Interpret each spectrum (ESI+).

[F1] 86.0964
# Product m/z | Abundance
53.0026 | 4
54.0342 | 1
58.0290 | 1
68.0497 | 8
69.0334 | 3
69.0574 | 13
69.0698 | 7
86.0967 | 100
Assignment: Fragments with one fitting formula: 69.0698 C5H9+. Retention 441 s.

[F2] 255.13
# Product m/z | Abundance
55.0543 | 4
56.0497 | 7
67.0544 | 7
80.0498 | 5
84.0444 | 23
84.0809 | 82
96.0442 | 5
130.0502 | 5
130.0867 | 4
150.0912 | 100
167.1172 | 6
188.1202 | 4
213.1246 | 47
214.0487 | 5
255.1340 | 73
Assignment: Fragments with one fitting formula: 84.0809 C5H10N+, 84.0444 C4H6NO+, 67.0544 C5H7+, 56.0497 C3H6N+. Retention 446 s.

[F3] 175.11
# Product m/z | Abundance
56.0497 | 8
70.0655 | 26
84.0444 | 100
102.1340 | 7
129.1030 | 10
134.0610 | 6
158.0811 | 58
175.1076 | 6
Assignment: Fragments with one fitting formula: 70.0655 C4H8N+. Retention 444 s.

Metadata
Species: Homo sapiens
Acquired on: Q Exactive
Material: urine
Smoking: NonSmoker
Extract: chloroform/methanol/water (1:3:1)
Method: pHILIC, Q Exactive, positive mode MS/MS
Clinical group: resistant hypertension patients
Title: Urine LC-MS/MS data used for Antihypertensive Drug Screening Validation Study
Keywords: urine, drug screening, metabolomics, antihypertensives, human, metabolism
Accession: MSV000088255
